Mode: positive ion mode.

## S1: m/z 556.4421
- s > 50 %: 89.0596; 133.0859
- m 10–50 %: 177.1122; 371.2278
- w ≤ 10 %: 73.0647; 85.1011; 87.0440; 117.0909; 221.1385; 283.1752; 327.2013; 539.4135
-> Likely Octaethylene glycol monododecyl ether, CCCCCCCCCCCCOCCOCCOCCOCCOCCOCCOCCOCCO or a close isomer (C28H58O9, [M+NH4]+). Estimated probability 0.73. RT 10.6 min.
Possible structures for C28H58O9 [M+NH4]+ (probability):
  Octaethylene glycol monododecyl ether, CCCCCCCCCCCCOCCOCCOCCOCCOCCOCCOCCOCCO: 0.73
  none of these: 0.27
Fragment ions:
  85.1011: C6H13+
  87.0440: C4H7O2+
  89.0596: C4H9O2+
  133.0859: C6H13O3+
  177.1122: C8H17O4+
  371.2278: C16H35O9+

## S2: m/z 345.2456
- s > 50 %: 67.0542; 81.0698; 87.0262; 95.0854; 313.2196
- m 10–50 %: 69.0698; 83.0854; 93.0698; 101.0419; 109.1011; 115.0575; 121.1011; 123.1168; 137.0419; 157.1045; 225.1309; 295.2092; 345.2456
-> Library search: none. Formula candidates: C19H37O3S+, score 0.19. Mass differences fit CH4O to 313.2196. Low-mass fragments fit 123.1168 C9H15+, 121.1011 C9H13+, 109.1011 C8H13+, 95.0854 C7H11+, 93.0698 C7H9+, 83.0854 C6H11+, 81.0698 C6H9+, 69.0698 C5H9+, 67.0542 C5H7+. RT 10.1 min.

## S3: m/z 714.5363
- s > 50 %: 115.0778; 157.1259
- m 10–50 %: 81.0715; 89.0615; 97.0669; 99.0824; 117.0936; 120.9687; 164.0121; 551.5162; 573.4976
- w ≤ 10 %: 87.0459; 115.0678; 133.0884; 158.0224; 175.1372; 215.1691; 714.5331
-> Best ion formula, uncertain: C36H76NO12+. Some main peaks are unassigned, so the spectrum may be mixed. RT 10.5 min.

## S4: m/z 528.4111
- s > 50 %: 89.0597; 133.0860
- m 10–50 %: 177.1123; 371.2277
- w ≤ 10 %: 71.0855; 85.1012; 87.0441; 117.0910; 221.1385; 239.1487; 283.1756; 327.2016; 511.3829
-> [M+NH4]+ of C26H54O9; a weak lead is CCCCCCCCCCOCCOCCOCCOCCOCCOCCOCCOCCO or something close to it. Estimated probability 0.70. RT 10.2 min.
Possible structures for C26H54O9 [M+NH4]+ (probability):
  CCCCCCCCCCOCCOCCOCCOCCOCCOCCOCCOCCO: 0.70
  none of these: 0.30
Fragment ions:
  71.0855: C5H11+
  85.1012: C6H13+
  87.0441: C4H7O2+
  89.0597: C4H9O2+
  133.0860: C6H13O3+
  177.1123: C8H17O4+
  283.1756: C12H27O7+
  327.2016: C14H31O8+
  371.2277: C16H35O9+

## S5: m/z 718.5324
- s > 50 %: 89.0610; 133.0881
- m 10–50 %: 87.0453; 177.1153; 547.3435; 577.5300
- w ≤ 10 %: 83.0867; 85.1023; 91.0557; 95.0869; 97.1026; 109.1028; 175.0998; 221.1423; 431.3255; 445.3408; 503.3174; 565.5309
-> Best ion formula, uncertain: C35H76NO13+. RT 10.4 min.

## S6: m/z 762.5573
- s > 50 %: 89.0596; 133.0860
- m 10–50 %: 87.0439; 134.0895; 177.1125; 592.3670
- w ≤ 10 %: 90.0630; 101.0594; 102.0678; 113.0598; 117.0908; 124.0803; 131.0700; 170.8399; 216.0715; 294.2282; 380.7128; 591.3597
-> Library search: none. No confident formula. Low-mass fragments fit 133.0860 C6H13O3+, 89.0596 C4H9O2+, 87.0439 C4H7O2+. RT 10.4 min.

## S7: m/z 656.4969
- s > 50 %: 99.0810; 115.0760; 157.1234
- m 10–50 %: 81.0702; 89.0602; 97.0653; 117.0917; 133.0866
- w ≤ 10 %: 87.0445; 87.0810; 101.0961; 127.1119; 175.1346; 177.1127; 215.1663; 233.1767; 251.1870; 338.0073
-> C33H70NO11+; most likely C33H66O11 as [M+NH4]+. No structure assigned. Estimated probability 0.87. RT 10.3 min.
Possible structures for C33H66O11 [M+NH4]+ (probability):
  C=CCOCC(C)OCC(C)OCC(C)OCC(C)OCC(C)OCC(C)OCC(C)OCC(C)OCC(C)OCC(C)O (in silico): 0.15
  C=CCOC(C)COC(C)COC(C)COC(C)COC(C)COC(C)COC(C)COC(C)COC(C)COC(C)CO (in silico): 0.05
  none of these: 0.80
Fragment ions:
  81.0702: C6H9+
  87.0445: C4H7O2+
  87.0810: C5H11O+
  89.0602: C4H9O2+
  97.0653: C6H9O+
  99.0810: C6H11O+
  101.0961: C6H13O+
  115.0760: C6H11O2+
  117.0917: C6H13O2+
  127.1119: C8H15O+
  133.0866: C6H13O3+
  177.1127: C8H17O4+

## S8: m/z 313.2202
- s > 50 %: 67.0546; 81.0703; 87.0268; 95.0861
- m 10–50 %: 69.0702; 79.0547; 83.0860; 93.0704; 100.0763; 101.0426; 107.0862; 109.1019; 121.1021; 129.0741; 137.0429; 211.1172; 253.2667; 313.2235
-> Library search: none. No confident formula. Low-mass fragments fit 109.1019 C8H13+, 107.0862 C8H11+, 100.0763 C5H10NO+, 95.0861 C7H11+, 93.0704 C7H9+, 83.0860 C6H11+, 81.0703 C6H9+, 79.0547 C6H7+, 69.0702 C5H9+, 67.0546 C5H7+. RT 10.2 min.

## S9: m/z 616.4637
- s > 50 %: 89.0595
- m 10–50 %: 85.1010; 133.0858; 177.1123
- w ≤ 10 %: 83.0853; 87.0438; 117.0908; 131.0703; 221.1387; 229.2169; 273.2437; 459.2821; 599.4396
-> [M+NH4]+ of C30H62O11; a weak lead is CCCCCCCCCCOCCOCCOCCOCCOCCOCCOCCOCCOCCOCCO or something close to it. Estimated probability 0.50. RT 10.2 min.
Possible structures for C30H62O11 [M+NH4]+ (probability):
  CCCCCCCCCCOCCOCCOCCOCCOCCOCCOCCOCCOCCOCCO: 0.50
  none of these: 0.50
Fragment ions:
  85.1010: C6H13+
  87.0438: C4H7O2+
  89.0595: C4H9O2+
  117.0908: C6H13O2+
  133.0858: C6H13O3+
  177.1123: C8H17O4+
  229.2169: C14H29O2+

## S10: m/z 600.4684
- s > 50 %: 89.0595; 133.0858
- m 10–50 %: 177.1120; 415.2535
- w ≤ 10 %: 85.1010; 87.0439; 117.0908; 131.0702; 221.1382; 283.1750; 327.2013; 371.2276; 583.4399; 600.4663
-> Likely Polidocanol, CCCCCCCCCCCCOCCOCCOCCOCCOCCOCCOCCOCCOCCO or a close isomer (C30H62O10, [M+NH4]+). Estimated probability 0.86. RT 10.5 min.
Possible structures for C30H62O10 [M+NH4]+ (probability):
  Polidocanol, CCCCCCCCCCCCOCCOCCOCCOCCOCCOCCOCCOCCOCCO: 0.86
  none of these: 0.14
Fragment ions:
  85.1010: C6H13+
  87.0439: C4H7O2+
  89.0595: C4H9O2+
  133.0858: C6H13O3+
  177.1120: C8H17O4+
  221.1382: C10H21O5+
  415.2535: C18H39O10+
  600.4663: precursor

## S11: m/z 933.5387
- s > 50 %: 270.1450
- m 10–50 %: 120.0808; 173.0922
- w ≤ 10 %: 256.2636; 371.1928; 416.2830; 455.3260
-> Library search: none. No confident formula. Low-mass fragments fit 173.0922 C7H13N2O3+, 120.0808 C8H10N+. RT 10.6 min.

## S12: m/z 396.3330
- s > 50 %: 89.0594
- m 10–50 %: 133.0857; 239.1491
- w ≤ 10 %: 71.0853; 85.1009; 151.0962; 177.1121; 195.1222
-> [M+NH4]+ of C20H42O6; a weak lead is 2-[2-[2-[2-(2-decoxyethoxy)ethoxy]ethoxy]ethoxy]ethanol, CCCCCCCCCCOCCOCCOCCOCCOCCO or something close to it. Estimated probability 0.57. RT 10.2 min.
Possible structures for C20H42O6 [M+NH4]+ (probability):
  2-[2-[2-[2-(2-decoxyethoxy)ethoxy]ethoxy]ethoxy]ethanol, CCCCCCCCCCOCCOCCOCCOCCOCCO: 0.57
  CCCCC(C)CCCCOCCOCCOCCOCCOCCO: 0.06
  CCCCCC(CCC)COCCOCCOCCOCCOCCO: 0.04
  none of these: 0.33
Fragment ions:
  71.0853: C5H11+
  85.1009: C6H13+
  89.0594: C4H9O2+
  133.0857: C6H13O3+
  177.1121: C8H17O4+
  195.1222: C8H19O5+
  239.1491: C10H23O6+

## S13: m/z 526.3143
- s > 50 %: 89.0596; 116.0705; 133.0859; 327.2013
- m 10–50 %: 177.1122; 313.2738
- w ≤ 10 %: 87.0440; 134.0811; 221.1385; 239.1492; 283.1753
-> Best ion formula, uncertain: C26H49KNO7+. Another ion of the same compound would help confirm this. Estimated probability 0.66. RT 10.4 min.
Fragment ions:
  116.0705: C5H10NO2+
  134.0811: C5H12NO3+
  239.1492: C10H23O6+
  283.1753: C12H27O7+
  313.2738: C19H37O3+

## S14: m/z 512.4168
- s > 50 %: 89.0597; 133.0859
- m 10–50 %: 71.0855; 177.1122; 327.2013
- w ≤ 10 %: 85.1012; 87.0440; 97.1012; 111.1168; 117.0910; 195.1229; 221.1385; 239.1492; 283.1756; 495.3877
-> [M+NH4]+ of C26H54O8; a weak lead is Dodecylheptaglycol, CCCCCCCCCCCCOCCOCCOCCOCCOCCOCCOCCO or something close to it. Estimated probability 0.55. RT 10.6 min.
Possible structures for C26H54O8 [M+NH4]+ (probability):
  Dodecylheptaglycol, CCCCCCCCCCCCOCCOCCOCCOCCOCCOCCOCCO: 0.55
  none of these: 0.45
Fragment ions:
  71.0855: C5H11+
  85.1012: C6H13+
  87.0440: C4H7O2+
  89.0597: C4H9O2+
  133.0859: C6H13O3+
  177.1122: C8H17O4+
  283.1756: C12H27O7+
  327.2013: C14H31O8+
  495.3877: C26H55O8+ (NH3 lost)

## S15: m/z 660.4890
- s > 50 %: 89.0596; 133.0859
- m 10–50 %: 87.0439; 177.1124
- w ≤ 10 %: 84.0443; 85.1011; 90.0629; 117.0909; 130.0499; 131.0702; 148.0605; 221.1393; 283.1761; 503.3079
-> [M+NH4]+ of C32H66O12; a weak lead is CCCCCCCCCCOCCOCCOCCOCCOCCOCCOCCOCCOCCOCCOCCO or something close to it. Estimated probability 0.58. RT 10.1 min.
Possible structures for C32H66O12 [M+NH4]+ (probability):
  CCCCCCCCCCOCCOCCOCCOCCOCCOCCOCCOCCOCCOCCOCCO: 0.58
  none of these: 0.42
Fragment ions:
  85.1011: C6H13+
  87.0439: C4H7O2+
  89.0596: C4H9O2+
  117.0909: C6H13O2+
  133.0859: C6H13O3+
  177.1124: C8H17O4+
  503.3079: C22H47O12+

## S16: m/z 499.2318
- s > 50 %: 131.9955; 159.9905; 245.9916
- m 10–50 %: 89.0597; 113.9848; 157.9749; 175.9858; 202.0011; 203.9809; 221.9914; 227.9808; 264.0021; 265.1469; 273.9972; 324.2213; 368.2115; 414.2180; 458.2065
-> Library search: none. No confident formula. Low-mass fragments fit 89.0597 C4H9O2+. RT 10.2 min.

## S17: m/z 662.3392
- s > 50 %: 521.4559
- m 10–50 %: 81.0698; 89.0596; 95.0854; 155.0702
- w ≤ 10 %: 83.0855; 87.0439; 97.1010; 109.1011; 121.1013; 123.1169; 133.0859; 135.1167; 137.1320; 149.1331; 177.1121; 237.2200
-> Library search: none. No confident formula. Low-mass fragments fit 155.0702 C8H11O3+, 133.0859 C6H13O3+, 123.1169 C9H15+, 121.1013 C9H13+, 109.1011 C8H13+, 95.0854 C7H11+, 89.0596 C4H9O2+, 87.0439 C4H7O2+, 83.0855 C6H11+, 81.0698 C6H9+. RT 10.2 min.

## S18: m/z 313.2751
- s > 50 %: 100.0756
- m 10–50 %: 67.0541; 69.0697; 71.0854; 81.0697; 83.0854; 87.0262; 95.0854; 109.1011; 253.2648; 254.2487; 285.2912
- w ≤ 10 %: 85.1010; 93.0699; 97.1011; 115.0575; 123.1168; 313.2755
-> Best ion formula, uncertain: C19H37O3+. A better scan would help confirm this. Some main peaks are unassigned, so the spectrum may be mixed. RT 10.1 min.

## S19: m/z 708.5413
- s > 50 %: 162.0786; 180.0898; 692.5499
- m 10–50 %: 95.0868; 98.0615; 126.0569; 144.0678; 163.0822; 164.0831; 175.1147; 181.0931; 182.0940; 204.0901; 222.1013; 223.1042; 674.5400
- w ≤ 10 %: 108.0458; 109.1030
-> Composition C41H74NO8+; not identified further. A better scan would help confirm this. Some main peaks are unassigned, so the spectrum may be mixed. RT 10.5 min.

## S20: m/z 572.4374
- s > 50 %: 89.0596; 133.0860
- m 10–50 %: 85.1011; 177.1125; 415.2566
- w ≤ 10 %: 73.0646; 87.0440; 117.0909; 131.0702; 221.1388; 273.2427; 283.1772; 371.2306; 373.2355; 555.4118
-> [M+NH4]+ of C28H58O10; a weak lead is CCCCCCCCCCOCCOCCOCCOCCOCCOCCOCCOCCOCCO or something close to it. Estimated probability 0.52. RT 10.2 min.
Possible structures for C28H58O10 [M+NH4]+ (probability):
  CCCCCCCCCCOCCOCCOCCOCCOCCOCCOCCOCCOCCO: 0.52
  CC(C)CCCCCCCOCCOCCOCCOCCOCCOCCOCCOCCOCCO: 0.04
  none of these: 0.44
Fragment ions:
  85.1011: C6H13+
  87.0440: C4H7O2+
  89.0596: C4H9O2+
  133.0860: C6H13O3+
  177.1125: C8H17O4+

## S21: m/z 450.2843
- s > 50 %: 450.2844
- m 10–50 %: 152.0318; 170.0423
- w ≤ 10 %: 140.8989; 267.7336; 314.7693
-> Best ion formula, uncertain: C23H41NNaO6+. Estimated probability 0.77. RT 10.3 min.
Fragment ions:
  152.0318: C5H7NNaO3+
  170.0423: C5H9NNaO4+
  450.2844: precursor

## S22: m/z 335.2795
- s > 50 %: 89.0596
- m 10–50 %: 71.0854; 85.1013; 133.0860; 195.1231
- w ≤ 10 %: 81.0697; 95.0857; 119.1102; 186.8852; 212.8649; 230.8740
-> [M+H]+ of C18H38O5; a weak lead is 2-[2-[2-(2-decoxyethoxy)ethoxy]ethoxy]ethanol, CCCCCCCCCCOCCOCCOCCOCCO or something close to it. Likely class: Organooxygen compounds. Estimated probability 0.66. RT 10.2 min.
Possible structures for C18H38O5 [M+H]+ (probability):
  2-[2-[2-(2-decoxyethoxy)ethoxy]ethoxy]ethanol, CCCCCCCCCCOCCOCCOCCOCCO: 0.66
  none of these: 0.34
Fragment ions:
  71.0854: C5H11+
  81.0697: C6H9+
  85.1013: C6H13+
  95.0857: C7H11+
  195.1231: C8H19O5+

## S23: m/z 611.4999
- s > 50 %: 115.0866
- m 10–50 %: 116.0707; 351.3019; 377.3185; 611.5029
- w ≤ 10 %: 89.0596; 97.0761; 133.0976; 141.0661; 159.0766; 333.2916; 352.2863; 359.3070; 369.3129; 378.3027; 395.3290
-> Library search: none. No confident formula. Low-mass fragments fit 116.0707 C5H10NO2+, 115.0866 C5H11N2O+. RT 10.5 min.

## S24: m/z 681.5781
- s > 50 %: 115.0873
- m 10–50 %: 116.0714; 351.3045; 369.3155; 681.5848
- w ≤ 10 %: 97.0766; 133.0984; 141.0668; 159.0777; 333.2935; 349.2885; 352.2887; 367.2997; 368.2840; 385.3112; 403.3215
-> [M+H]+ of C40H76N2O6; a weak lead is CCCCCCCCCCCCCC(CC(=O)NC(CCCN)C(=O)O)OC(=O)CC(O)CCCCCCCC1CC1CCCCCC or something close to it. Estimated probability 0.51. RT 10.3 min.
Possible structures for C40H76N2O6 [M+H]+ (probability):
  CCCCCCCCCCCCCC(CC(=O)NC(CCCN)C(=O)O)OC(=O)CC(O)CCCCCCCC1CC1CCCCCC: 0.27
  CCCCCCCCCCCCCC(CC(=O)NC(CCCN)C(=O)O)OC(=O)C(O)CCCCCCCCC1CC1CCCCCC: 0.22
  none of these: 0.51
Fragment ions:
  115.0873: C5H11N2O+
  116.0714: C5H10NO2+
  349.2885: C26H37+
  351.3045: C26H39+
  369.3155: C26H41O+
  681.5848: precursor

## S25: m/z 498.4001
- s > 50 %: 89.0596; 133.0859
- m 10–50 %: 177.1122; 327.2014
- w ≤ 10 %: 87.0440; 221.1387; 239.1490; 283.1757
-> [M+NH4]+ of C25H52O8; a weak lead is CCCCCCCCCCCOCCOCCOCCOCCOCCOCCOCCO or something close to it. Likely class: Organooxygen compounds. Estimated probability 0.67. RT 10.5 min.
Possible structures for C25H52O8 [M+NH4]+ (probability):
  CCCCCCCCCCCOCCOCCOCCOCCOCCOCCOCCO: 0.67
  none of these: 0.33
Fragment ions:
  89.0596: C4H9O2+
  133.0859: C6H13O3+
  177.1122: C8H17O4+
  239.1490: C10H23O6+
  283.1757: C12H27O7+
  327.2014: C14H31O8+

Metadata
Source: Burkholderia
MS platform: Orbitrap ID-X
Study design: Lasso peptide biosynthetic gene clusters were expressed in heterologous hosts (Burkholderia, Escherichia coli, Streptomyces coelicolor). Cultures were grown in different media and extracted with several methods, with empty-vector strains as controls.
Extract: methanol pellet extraction
Medium: M20
Method: Orbitrap ID-X LC-MS/MS
Title: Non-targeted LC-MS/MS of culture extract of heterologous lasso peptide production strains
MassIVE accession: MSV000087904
